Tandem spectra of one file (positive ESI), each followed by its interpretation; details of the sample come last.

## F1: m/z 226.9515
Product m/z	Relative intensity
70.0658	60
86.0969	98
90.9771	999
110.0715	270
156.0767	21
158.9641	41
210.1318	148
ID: Likely salt cluster ion: C3H3O6Na4+. RT = 16 s

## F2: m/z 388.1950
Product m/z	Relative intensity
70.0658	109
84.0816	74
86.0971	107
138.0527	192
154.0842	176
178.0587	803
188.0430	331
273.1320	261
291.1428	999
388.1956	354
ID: Tentatively CC(C)CC(N)C(=O)NC(Cc1cnc[nH]1)C(=O)N1CCCC1C(=O)O or a related isomer (C17H27N5O4, [M+Na]+). RT = 20 s.
Assigned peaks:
388.1956 C17H27N5NaO4+ precursor
291.1428 C12H20N4NaO3+ (loss of C5H7NO)
273.1320 C12H18N4NaO2+ (loss of C5H9NO2)
188.0430 C7H7N3NaO2+
178.0587 C6H9N3NaO2+
154.0842 C6H13NNaO2+
138.0527 C5H9NNaO2+
86.0971 C5H12N+
84.0816 C5H10N+
70.0658 C4H8N+
Structure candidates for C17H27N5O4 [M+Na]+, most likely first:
CC(C)CC(N)C(=O)NC(Cc1cnc[nH]1)C(=O)N1CCCC1C(=O)O (9%)
CCC(C)C(N)C(=O)NC(Cc1cnc[nH]1)C(=O)N1CCCC1C(=O)O (6%)
other (85%)

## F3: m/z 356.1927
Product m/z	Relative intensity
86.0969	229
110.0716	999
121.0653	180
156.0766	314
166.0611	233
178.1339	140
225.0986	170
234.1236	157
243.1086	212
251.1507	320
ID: Tentatively CC(C)CC(N)C(=O)NC(Cc1cnc[nH]1)C(=O)NC(CO)C(=O)O or a related isomer (C15H25N5O5, [M+H]+). Likely class: Polypeptides. RT = 20 s.
Assigned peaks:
251.1507 C12H19N4O2+ (loss of C3H7NO3)
243.1086 C9H15N4O4+ (loss of C6H11NO)
234.1236 C12H16N3O2+ (loss of C3H10N2O3)
225.0986 C9H13N4O3+ (loss of C6H13NO2)
178.1339 C10H16N3+ (loss of C5H10N2O5)
166.0611 C7H8N3O2+ (loss of C8H18N2O3)
156.0766 C6H10N3O2+
121.0653 C8H9O+
110.0716 C5H8N3+
86.0969 C5H12N+
Structure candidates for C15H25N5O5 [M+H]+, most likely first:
CC(C)CC(N)C(=O)NC(Cc1cnc[nH]1)C(=O)NC(CO)C(=O)O (24%)
other (76%)

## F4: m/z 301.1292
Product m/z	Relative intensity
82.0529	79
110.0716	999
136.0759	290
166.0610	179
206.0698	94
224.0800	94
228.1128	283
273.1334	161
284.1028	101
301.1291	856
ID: C15H17N4O3+; most likely C15H16N4O3 as [M+H]+. No structure assigned. Likely class: Carboxylic acids and derivatives. RT = 20 s.
Assigned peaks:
301.1291 C15H17N4O3+ precursor
284.1028 C15H14N3O3+ (loss of NH3)
228.1128 C13H14N3O+ (loss of C2H3NO2)
166.0610 C7H8N3O2+ (loss of C8H9NO)
136.0759 C8H10NO+ (loss of C7H7N3O2)
110.0716 C5H8N3+ (loss of C10H9NO3)
Structure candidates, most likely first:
O=C1NC(Cc2cnc[nH]2)C(=O)NC1Cc1ccc(O)cc1 as [M+H]+ (in silico) (19%)
YH dipeptide, NC(Cc1ccc(O)cc1)C(=O)NC(Cc1cnc[nH]1)C(=O)O as [M+H-H2O]+ (5%)
other (76%)

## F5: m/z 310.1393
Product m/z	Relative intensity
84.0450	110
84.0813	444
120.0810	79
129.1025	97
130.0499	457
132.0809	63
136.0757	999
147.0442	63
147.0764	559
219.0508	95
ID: Likely tyrosylglutamine, NC(=O)CCC(NC(=O)C(N)Cc1ccc(O)cc1)C(=O)O or a close isomer (C14H19N3O5, [M+H]+). Likely class: Carboxylic acids and derivatives. RT = 21 s.
Assigned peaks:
147.0764 C5H11N2O3+ (loss of C9H9NO2)
147.0442 C9H7O2+ (loss of C5H13N3O3)
136.0757 C8H10NO+ (loss of C6H10N2O4)
132.0809 C9H10N+ (loss of C5H10N2O5)
130.0499 C5H8NO3+ (loss of C9H12N2O2)
129.1025 C6H13N2O+ (loss of C8H7NO4)
120.0810 C8H10N+ (loss of C6H10N2O5)
84.0813 C5H10N+
84.0450 C4H6NO+
Structure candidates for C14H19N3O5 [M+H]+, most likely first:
tyrosylglutamine, NC(=O)CCC(NC(=O)C(N)Cc1ccc(O)cc1)C(=O)O (74%)
other (26%)

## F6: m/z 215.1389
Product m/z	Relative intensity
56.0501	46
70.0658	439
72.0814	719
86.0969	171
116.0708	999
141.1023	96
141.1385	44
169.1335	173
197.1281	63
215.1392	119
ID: Likely Valylproline, CC(C)C(N)C(=O)N1CCCC1C(=O)O or a close isomer (C10H18N2O3, [M+H]+). Likely class: Carboxylic acids and derivatives. RT = 26 s.
Assigned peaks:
215.1392 C10H19N2O3+ precursor
197.1281 C10H17N2O2+ (loss of H2O)
169.1335 C9H17N2O+ (loss of CH2O2)
141.1385 C8H17N2+ (loss of C2H2O3)
141.1023 C7H13N2O+ (loss of C3H6O2)
116.0708 C5H10NO2+ (loss of C5H9NO)
86.0969 C5H12N+ (loss of C5H7NO3)
72.0814 C4H10N+ (loss of C6H9NO3)
70.0658 C4H8N+ (loss of C6H11NO3)
56.0501 C3H6N+ (loss of C7H13NO3)
Structure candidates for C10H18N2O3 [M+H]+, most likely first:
Valylproline, CC(C)C(N)C(=O)N1CCCC1C(=O)O (74%)
other (26%)

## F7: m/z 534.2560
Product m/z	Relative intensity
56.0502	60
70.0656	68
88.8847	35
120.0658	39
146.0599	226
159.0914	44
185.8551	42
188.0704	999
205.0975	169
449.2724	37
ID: C25H36N5O8+; most likely C25H35N5O8 as [M+H]+. No structure assigned. RT = 35 s.
Assigned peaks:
205.0975 C11H13N2O2+
188.0704 C11H10NO2+
159.0914 C10H11N2+
146.0599 C9H8NO+
70.0656 C4H8N+
56.0502 C3H6N+
Structure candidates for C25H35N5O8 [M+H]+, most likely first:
CC(C)CC(NC(=O)C(N)CCC(=O)O)C(=O)NC(CO)C(=O)NC(Cc1c[nH]c2ccccc12)C(=O)O (in silico) (10%)
CCC(C)C(NC(=O)C(N)CCC(=O)O)C(=O)NC(CO)C(=O)NC(Cc1c[nH]c2ccccc12)C(=O)O (in silico) (3%)
other (87%)

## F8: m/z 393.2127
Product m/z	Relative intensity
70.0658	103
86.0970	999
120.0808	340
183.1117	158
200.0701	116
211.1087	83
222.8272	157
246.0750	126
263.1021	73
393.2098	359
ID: Tentatively Leu-Asn-Phe, CC(C)CC(N)C(=O)NC(CC(N)=O)C(=O)NC(Cc1ccccc1)C(=O)O or a related isomer (C19H28N4O5, [M+H]+). Likely class: Polypeptides. RT = 62 s.
Assigned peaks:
393.2098 C19H29N4O5+ precursor
263.1021 C13H15N2O4+ (loss of C6H14N2O)
246.0750 C11H10N4O3+•
211.1087 C10H15N2O3+ (loss of C9H14N2O2)
200.0701 C12H10NO2+ (loss of C7H19N3O3)
120.0808 C8H10N+
86.0970 C5H12N+
70.0658 C4H8N+
Structure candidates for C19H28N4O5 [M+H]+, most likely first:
Leu-Asn-Phe, CC(C)CC(N)C(=O)NC(CC(N)=O)C(=O)NC(Cc1ccccc1)C(=O)O (30%)
Ile-Asn-Phe, CCC(C)C(N)C(=O)NC(CC(N)=O)C(=O)NC(Cc1ccccc1)C(=O)O (10%)
other (60%)

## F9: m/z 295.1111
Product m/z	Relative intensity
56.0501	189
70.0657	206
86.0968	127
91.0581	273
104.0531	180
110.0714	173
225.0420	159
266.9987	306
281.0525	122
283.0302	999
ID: Reads as metal adduct ion. RT = 67 s

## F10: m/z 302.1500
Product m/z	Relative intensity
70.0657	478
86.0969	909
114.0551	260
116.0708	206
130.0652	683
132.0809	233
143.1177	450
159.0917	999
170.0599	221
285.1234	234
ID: Likely trp-pro, NC(Cc1c[nH]c2ccccc12)C(=O)N1CCCC1C(=O)O or a close isomer (C16H19N3O3, [M+H]+). Likely class: Carboxylic acids and derivatives. RT = 90 s.
Assigned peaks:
285.1234 C16H17N2O3+ (loss of NH3)
170.0599 C11H8NO+ (loss of C5H12N2O2)
159.0917 C10H11N2+ (loss of C6H9NO3)
143.1177 C7H15N2O+ (loss of C9H5NO2)
132.0809 C9H10N+ (loss of C7H10N2O3)
130.0652 C9H8N+ (loss of C7H12N2O3)
116.0708 C5H10NO2+ (loss of C11H10N2O)
114.0551 C5H8NO2+ (loss of C11H12N2O)
86.0969 C5H12N+
70.0657 C4H8N+
Structure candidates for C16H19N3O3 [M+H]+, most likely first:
trp-pro, NC(Cc1c[nH]c2ccccc12)C(=O)N1CCCC1C(=O)O (79%)
other (21%)

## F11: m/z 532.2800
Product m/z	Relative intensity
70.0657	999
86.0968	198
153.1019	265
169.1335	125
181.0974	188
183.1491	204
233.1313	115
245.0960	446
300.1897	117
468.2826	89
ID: Fragments with one fitting formula: 169.1335 C9H17N2O+, 86.0968 C5H12N+, 70.0657 C4H8N+. No formula scored well. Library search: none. RT = 100 s

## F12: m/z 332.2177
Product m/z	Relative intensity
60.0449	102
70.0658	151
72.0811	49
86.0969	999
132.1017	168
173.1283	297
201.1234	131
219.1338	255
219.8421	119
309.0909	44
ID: Tentatively Leu-Ser-Ile, CCC(C)C(NC(=O)C(CO)NC(=O)C(N)CC(C)C)C(=O)O or a related isomer (C15H29N3O5, [M+H]+). RT = 110 s.
Assigned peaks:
219.1338 C9H19N2O4+ (loss of C6H11NO)
201.1234 C9H17N2O3+ (loss of C6H13NO2)
173.1283 C8H17N2O2+ (loss of C7H13NO3)
132.1017 C6H14NO2+
86.0969 C5H12N+
72.0811 C4H10N+
70.0658 C4H8N+
60.0449 C2H6NO+
Structure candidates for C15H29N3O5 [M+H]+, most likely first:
Ile-Ser-Ile, CCC(C)C(N)C(=O)NC(CO)C(=O)NC(C(=O)O)C(C)CC (11%)
Leu-Ser-Leu, CC(C)CC(N)C(=O)NC(CO)C(=O)NC(CC(C)C)C(=O)O (6%)
Ile-Ser-Leu, CCC(C)C(N)C(=O)NC(CO)C(=O)NC(CC(C)C)C(=O)O (4%)
Leu-Ser-Ile, CCC(C)C(NC(=O)C(CO)NC(=O)C(N)CC(C)C)C(=O)O (4%)
other (75%)

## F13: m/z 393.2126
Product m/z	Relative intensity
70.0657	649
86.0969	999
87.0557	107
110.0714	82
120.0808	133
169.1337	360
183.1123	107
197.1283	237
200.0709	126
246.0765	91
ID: Fragments with one fitting formula: 169.1337 C9H17N2O+, 120.0808 C8H10N+, 110.0714 C5H8N3+, 87.0557 C3H7N2O+, 86.0969 C5H12N+, 70.0657 C4H8N+. No formula scored well. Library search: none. RT = 116 s

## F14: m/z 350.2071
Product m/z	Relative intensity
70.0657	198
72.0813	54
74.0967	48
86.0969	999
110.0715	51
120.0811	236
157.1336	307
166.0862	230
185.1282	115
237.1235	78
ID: Likely Ile-Ala-Phe, CCC(C)C(N)C(=O)NC(C)C(=O)NC(Cc1ccccc1)C(=O)O or a close isomer (C18H27N3O4, [M+H]+). Likely class: Polypeptides. RT = 119 s.
Assigned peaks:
237.1235 C12H17N2O3+ (loss of C6H11NO)
185.1282 C9H17N2O2+ (loss of C9H11NO2)
166.0862 C9H12NO2+ (loss of C9H16N2O2)
157.1336 C8H17N2O+ (loss of C10H11NO3)
120.0811 C8H10N+
110.0715 C5H8N3+
86.0969 C5H12N+
74.0967 C4H12N+
72.0813 C4H10N+
70.0657 C4H8N+
Structure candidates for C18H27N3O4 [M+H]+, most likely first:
Ile-Ala-Phe, CCC(C)C(N)C(=O)NC(C)C(=O)NC(Cc1ccccc1)C(=O)O (71%)
Leu-Ala-Phe, CC(C)CC(N)C(=O)NC(C)C(=O)NC(Cc1ccccc1)C(=O)O (6%)
other (23%)

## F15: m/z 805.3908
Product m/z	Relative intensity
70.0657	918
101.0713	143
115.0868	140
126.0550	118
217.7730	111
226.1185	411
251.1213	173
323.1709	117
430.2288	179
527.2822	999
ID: C37H57N8O10S+; most likely C37H56N8O10S as [M+H]+. No structure assigned. RT = 133 s.
Assigned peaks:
226.1185 C10H16N3O3+
126.0550 C6H8NO2+
115.0868 C5H11N2O+
101.0713 C4H9N2O+
70.0657 C4H8N+
Structure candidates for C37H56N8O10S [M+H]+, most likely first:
CSCCC(N)C(=O)NC(Cc1ccccc1)C(=O)N1CCCC1C(=O)N1CCCC1C(=O)NC(CCC(N)=O)C(=O)NC(CO)C(=O)NC(C(=O)O)C(C)C (in silico) (10%)
other (90%)

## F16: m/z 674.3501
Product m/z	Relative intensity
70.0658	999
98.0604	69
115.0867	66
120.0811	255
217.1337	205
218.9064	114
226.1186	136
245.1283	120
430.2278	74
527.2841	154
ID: Tentatively CC(C)C(NC(=O)C(CO)NC(=O)C(CCC(N)=O)NC(=O)C1CCCN1C(=O)C1CCCN1C(=O)C(N)Cc1ccccc1)C(=O)O or a related isomer (C32H47N7O9, [M+H]+). Likely class: Polypeptides. RT = 133 s.
Assigned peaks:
527.2841 C23H39N6O8+ (loss of C9H9NO)
245.1283 C14H17N2O2+
226.1186 C10H16N3O3+
217.1337 C13H17N2O+
120.0811 C8H10N+
115.0867 C5H11N2O+
98.0604 C5H8NO+
70.0658 C4H8N+
Structure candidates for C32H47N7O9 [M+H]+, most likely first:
CC(C)C(NC(=O)C(CO)NC(=O)C(CCC(N)=O)NC(=O)C1CCCN1C(=O)C1CCCN1C(=O)C(N)Cc1ccccc1)C(=O)O (69%)
other (31%)

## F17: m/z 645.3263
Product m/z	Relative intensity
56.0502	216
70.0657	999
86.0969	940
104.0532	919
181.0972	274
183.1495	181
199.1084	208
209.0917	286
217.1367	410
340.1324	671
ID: C28H49N6O9S+; most likely C28H48N6O9S as [M+H]+. No structure assigned. Likely class: Polypeptides. A better scan would help confirm this. RT = 137 s.
Assigned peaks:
217.1367 C10H21N2OS+
209.0917 C10H13N2O3+
199.1084 C9H15N2O3+
183.1495 C10H19N2O+
181.0972 C9H13N2O2+
104.0532 C4H10NS+
86.0969 C5H12N+
70.0657 C4H8N+
56.0502 C3H6N+
Structure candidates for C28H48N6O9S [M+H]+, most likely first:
CCC(C)C(NC(=O)C(CCSC)NC(=O)C1CCCN1C(=O)C(N)CCC(=O)O)C(=O)NCC(=O)NC(C(=O)O)C(C)C (29%)
CSCCC(NC(=O)C1CCCN1C(=O)C(N)CCC(=O)O)C(=O)NC(CC(C)C)C(=O)NCC(=O)NC(C(=O)O)C(C)C (in silico) (5%)
other (66%)

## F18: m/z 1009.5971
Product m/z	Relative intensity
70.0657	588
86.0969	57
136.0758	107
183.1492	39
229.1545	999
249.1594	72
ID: Tentatively CCC(C)C(NC(=O)C1CCCN1C(=O)C(NC(=O)C(N)Cc1ccc(O)cc1)C(C)CC)C(=O)O or a related isomer (C26H40N4O6, [2M+H]+). This ion alone may not settle the call. RT = 137 s.
Assigned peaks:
249.1594 C14H21N2O2+
229.1545 C11H21N2O3+
136.0758 C8H10NO+
86.0969 C5H12N+
70.0657 C4H8N+

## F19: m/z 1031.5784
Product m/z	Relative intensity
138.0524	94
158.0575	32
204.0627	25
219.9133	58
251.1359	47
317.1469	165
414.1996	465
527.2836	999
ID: Composition C52H80N8NaO12+; not identified further. This ion alone may not settle the call. Much of the strong signal is not assigned to this ion. RT = 137 s

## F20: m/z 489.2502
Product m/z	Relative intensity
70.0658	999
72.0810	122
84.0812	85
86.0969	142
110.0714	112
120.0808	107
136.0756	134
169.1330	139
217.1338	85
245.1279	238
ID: Fragments with one fitting formula: 136.0756 C8H10NO+, 120.0808 C8H10N+, 110.0714 C5H8N3+, 86.0969 C5H12N+, 84.0812 C5H10N+, 72.0810 C4H10N+. No formula scored well. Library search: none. RT = 138 s

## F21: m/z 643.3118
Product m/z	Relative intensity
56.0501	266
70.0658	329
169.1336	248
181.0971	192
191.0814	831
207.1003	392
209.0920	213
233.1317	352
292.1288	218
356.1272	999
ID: Fragments with one fitting formula: 169.1336 C9H17N2O+. Ranked ion formulas (unconfirmed): C28H47N6O9S+ (score 0.09, explains 85%). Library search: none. RT = 152 s

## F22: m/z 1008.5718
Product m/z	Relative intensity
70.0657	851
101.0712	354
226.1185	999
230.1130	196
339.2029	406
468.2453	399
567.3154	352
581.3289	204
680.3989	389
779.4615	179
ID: Tentatively CCC(C)C(NC(=O)C(CCC(=O)O)NC(=O)C(CC(C)C)NC(=O)C(CCC(N)=O)NC(=O)C1CCCN1C(=O)C(N)C(C)C)C(=O)NC(C(=O)N1CCCC1C(=O)NC(CC(N)=O)C(=O)O)C(C)C or a related isomer (C46H77N11O14, [M+H]+). RT = 157 s.
Assigned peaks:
230.1130 C9H16N3O4+
226.1185 C10H16N3O3+
101.0712 C4H9N2O+
70.0657 C4H8N+
Structure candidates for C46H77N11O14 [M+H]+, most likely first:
CCC(C)C(NC(=O)C(CCC(=O)O)NC(=O)C(CC(C)C)NC(=O)C(CCC(N)=O)NC(=O)C1CCCN1C(=O)C(N)C(C)C)C(=O)NC(C(=O)N1CCCC1C(=O)NC(CC(N)=O)C(=O)O)C(C)C (24%)
other (76%)

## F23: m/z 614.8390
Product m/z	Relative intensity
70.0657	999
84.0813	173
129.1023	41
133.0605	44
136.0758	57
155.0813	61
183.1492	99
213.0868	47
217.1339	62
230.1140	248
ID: Fragments with one fitting formula: 155.0813 C7H11N2O2+, 136.0758 C8H10NO+, 84.0813 C5H10N+, 70.0657 C4H8N+. No formula scored well. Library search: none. RT = 157 s

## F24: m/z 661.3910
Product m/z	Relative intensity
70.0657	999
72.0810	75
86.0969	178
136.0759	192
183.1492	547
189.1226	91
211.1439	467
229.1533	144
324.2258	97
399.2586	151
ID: Ion formula probably C33H53N6O8+. This spectrum alone may not be enough to confirm it. RT = 159 s.
Assigned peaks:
211.1439 C11H19N2O2+
183.1492 C10H19N2O+
136.0759 C8H10NO+
86.0969 C5H12N+
72.0810 C4H10N+
70.0657 C4H8N+

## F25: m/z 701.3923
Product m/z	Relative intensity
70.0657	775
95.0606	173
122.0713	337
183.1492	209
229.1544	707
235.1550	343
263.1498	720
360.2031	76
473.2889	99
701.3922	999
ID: Fragments with one fitting formula: 122.0713 C6H8N3+, 95.0606 C5H7N2+, 70.0657 C4H8N+. No formula scored well. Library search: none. RT = 159 s

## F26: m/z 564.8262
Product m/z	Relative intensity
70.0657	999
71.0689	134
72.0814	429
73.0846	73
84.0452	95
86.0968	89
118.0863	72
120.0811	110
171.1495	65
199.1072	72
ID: Fragments with one fitting formula: 171.1495 C9H19N2O+, 120.0811 C8H10N+, 118.0863 C5H12NO2+, 86.0968 C5H12N+. No formula scored well. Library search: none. RT = 191 s

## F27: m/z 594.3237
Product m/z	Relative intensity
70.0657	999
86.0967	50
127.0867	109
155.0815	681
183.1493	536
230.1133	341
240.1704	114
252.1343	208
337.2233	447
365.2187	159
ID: Tentatively CCC(C)C(NC(=O)C1CCCN1C(=O)CNC(=O)C1CCCN1)C(=O)N1CCCC1C(=O)NC(CC(N)=O)C(=O)O or a related isomer (C27H43N7O8, [M+H]+). RT = 192 s.
Assigned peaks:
365.2187 C18H29N4O4+
252.1343 C12H18N3O3+
240.1704 C12H22N3O2+
230.1133 C9H16N3O4+
183.1493 C10H19N2O+
155.0815 C7H11N2O2+
127.0867 C6H11N2O+
86.0967 C5H12N+
70.0657 C4H8N+
Structure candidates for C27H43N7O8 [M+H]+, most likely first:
CCC(C)C(NC(=O)C1CCCN1C(=O)CNC(=O)C1CCCN1)C(=O)N1CCCC1C(=O)NC(CC(N)=O)C(=O)O (60%)
other (40%)

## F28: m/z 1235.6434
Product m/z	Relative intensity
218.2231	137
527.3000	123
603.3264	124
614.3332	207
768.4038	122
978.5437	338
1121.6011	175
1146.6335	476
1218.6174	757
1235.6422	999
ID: Tentatively CCC(C)C(NC(=O)C1CCCN1C(=O)CNC(=O)C1CCCN1C(=O)C(Cc1ccccc1)NC(=O)C1CCCN1C(=O)C(Cc1ccc(O)cc1)NC(=O)C(NC(=O)C(N)CC(C)C)C(C)C)C(=O)N1CCCC1C(=O)NC(CC(N)=O)C(=O)O or a related isomer (C61H88N12O14, [M+Na]+). This ion alone may not settle the call. RT = 192 s.
Assigned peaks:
1235.6422 C61H88N12NaO14+ precursor
1218.6174 C61H85N11NaO14+ (loss of NH3)
218.2231 C11H28N3O+

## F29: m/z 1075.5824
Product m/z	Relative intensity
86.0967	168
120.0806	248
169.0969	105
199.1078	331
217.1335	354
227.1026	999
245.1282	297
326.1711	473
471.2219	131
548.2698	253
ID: Fragments with one fitting formula: 169.0969 C8H13N2O2+, 120.0806 C8H10N+, 86.0967 C5H12N+. No formula scored well. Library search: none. RT = 209 s

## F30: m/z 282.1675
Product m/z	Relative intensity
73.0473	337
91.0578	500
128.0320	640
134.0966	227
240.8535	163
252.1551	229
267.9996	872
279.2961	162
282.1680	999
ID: Composition C13H25NNaO4+; not identified further. This ion alone may not settle the call. RT = 261 s

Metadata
The study covers: Botrytis cinerea, Bacillus subtilis
MS platform: Q Exactive HF
Sample metadata: method: C18 LC-MS positive mode, Q Exactive HF, DDA
Data set: Botrytis-Bacillus - Interaction
Keywords: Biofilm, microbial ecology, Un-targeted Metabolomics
